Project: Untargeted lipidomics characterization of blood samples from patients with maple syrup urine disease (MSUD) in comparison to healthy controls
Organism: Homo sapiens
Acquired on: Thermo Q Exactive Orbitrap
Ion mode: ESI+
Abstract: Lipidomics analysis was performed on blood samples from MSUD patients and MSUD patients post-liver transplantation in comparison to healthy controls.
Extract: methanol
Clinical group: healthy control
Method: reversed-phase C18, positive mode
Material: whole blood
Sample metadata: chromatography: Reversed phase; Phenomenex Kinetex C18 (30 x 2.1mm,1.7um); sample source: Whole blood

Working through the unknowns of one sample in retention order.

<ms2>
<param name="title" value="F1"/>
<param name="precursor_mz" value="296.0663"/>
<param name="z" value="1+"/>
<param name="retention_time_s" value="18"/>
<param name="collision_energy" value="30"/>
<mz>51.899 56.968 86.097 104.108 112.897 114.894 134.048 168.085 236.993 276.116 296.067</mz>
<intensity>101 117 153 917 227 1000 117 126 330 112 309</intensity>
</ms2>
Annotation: The ion is C8H20KNO6P+.

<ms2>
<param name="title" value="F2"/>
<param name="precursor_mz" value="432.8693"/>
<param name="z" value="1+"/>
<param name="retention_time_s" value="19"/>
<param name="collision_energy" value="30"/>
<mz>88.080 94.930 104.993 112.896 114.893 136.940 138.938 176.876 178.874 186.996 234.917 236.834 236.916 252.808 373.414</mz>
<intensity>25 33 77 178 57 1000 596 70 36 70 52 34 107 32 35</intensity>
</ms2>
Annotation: Reads as inorganic or metal-containing ion. Confidence 0.80.

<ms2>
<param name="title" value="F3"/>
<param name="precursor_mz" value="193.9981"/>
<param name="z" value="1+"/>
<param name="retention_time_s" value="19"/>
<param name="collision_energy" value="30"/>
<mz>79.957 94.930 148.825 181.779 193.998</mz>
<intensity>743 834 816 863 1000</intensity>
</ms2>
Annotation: Reads as inorganic or metal-containing ion. Confidence 0.65.

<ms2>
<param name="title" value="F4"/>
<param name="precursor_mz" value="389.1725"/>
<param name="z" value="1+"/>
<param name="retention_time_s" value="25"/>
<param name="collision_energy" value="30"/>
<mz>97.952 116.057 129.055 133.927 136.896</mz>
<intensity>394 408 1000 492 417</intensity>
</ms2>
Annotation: Ion formula probably C20H30KO5+. Some main peaks are unassigned, so the spectrum may be mixed. The spectrum may be mixed.

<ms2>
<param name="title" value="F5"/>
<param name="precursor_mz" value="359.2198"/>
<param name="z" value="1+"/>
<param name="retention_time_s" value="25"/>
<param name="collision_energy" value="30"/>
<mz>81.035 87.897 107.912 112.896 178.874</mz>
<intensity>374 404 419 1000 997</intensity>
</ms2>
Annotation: Ion formula probably C20H32NaO4+. Some main peaks are unassigned, so the spectrum may be mixed. The spectrum may be mixed.

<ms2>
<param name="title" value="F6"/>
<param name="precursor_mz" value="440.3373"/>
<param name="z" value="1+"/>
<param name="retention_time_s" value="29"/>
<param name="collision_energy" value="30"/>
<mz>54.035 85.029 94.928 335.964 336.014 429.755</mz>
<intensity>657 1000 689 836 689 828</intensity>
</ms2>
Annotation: Ion formula probably C25H46NO5+. Some main peaks are unassigned, so the spectrum may be mixed.

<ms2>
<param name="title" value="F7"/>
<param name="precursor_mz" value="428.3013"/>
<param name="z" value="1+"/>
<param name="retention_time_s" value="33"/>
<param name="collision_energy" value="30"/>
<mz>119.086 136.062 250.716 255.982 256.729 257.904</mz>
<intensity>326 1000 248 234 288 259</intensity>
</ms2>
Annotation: Ranked ion formulas (unconfirmed): C23H42NO6+, score 0.22.

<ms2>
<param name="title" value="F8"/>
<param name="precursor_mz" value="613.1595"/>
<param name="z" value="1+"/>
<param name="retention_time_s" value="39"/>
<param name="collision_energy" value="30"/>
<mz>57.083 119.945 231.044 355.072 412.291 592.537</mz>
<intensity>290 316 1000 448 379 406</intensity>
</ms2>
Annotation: Ion formula probably C21H34NaO19+.

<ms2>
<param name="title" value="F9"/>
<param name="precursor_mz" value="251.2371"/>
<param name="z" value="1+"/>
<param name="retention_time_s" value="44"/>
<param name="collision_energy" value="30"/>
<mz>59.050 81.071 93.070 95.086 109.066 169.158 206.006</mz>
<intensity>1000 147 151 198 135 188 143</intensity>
<assignment>"C3H7O+" "C6H9+" "C7H9+" "C7H11+" "C7H9O+" "" ""</assignment>
</ms2>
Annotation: Ion formula probably C17H31O+. Confidence 0.79. The spectrum may be mixed.
Candidates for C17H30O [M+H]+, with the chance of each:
- CCC(O)C1C2CCC3C2C(C)(C)CCCC31C 17%
- CC(C)(O)C1CCCC2C3CCCCC3CCC21 7%
- 1,3-bis(2,3-dimethylcyclopentyl)propan-2-one, CC1CCC(CC(=O)CC2CCC(C)C2C)C1C 4%
- 2-[(1E,3E)-cyclotetradeca-1,3-dien-1-yl]propan-2-ol, CC(C)(O)C1=CC=CCCCCCCCCCC1 3%
- other 69%

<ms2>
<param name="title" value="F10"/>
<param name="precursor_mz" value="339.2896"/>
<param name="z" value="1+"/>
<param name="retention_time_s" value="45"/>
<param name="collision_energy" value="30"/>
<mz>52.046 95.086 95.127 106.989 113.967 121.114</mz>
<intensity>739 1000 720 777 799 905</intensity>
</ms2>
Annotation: Ion formula probably C21H39O3+. May be an in-source fragment. Some main peaks are unassigned, so the spectrum may be mixed.

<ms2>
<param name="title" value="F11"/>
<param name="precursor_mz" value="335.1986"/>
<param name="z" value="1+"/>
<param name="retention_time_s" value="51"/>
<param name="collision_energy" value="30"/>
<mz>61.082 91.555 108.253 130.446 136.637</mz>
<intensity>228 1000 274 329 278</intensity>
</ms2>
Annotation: Ion formula probably C18H32KO3+. Another ion of the same compound would help confirm this. Some main peaks are unassigned, so the spectrum may be mixed.

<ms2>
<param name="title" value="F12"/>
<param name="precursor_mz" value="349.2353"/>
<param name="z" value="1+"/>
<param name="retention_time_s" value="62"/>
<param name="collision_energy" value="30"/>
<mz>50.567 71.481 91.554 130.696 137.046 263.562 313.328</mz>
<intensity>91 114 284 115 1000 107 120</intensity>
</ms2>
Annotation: Ion formula probably C19H34NaO4+. Another ion of the same compound would help confirm this. Some main peaks are unassigned, so the spectrum may be mixed. The spectrum may be mixed.

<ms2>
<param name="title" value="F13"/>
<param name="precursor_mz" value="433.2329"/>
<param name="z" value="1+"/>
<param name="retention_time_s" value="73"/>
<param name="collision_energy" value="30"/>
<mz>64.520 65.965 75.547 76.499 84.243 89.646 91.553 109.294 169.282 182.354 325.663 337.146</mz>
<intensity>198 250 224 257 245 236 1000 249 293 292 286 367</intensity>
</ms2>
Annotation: Ion formula probably C19H39NaO7P+. Another ion of the same compound would help confirm this. Some main peaks are unassigned, so the spectrum may be mixed.

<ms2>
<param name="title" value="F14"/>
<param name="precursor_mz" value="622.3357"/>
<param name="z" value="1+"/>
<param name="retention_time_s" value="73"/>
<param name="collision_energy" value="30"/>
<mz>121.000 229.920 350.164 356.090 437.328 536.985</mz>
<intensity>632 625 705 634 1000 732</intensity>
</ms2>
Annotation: Ion formula probably C29H53NO11P+. Another ion of the same compound would help confirm this.

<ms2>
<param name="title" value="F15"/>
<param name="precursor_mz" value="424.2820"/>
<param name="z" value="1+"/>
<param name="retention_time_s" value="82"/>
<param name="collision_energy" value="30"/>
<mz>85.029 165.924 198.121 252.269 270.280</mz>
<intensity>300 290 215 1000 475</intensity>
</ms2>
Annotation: Ranked ion formulas (unconfirmed): C20H43NO6P+, score 0.66. If right, neutral C20H42NO6P, [M+H]+. Under C20H43NO6P+: assigned ions: 270.280 C17H36NO+, 252.269 C17H34N+, 85.029 C4H5O2+.

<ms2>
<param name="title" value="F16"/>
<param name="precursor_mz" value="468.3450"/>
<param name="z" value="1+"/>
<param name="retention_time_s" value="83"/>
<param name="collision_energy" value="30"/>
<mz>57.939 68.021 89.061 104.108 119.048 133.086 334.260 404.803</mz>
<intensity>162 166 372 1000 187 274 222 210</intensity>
<assignment>"" "" "" "C5H14NO+" "" "" "" ""</assignment>
</ms2>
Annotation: Probably LPC O-15:0, C23H50NO6P, as [M+H]+. Confidence 0.72.
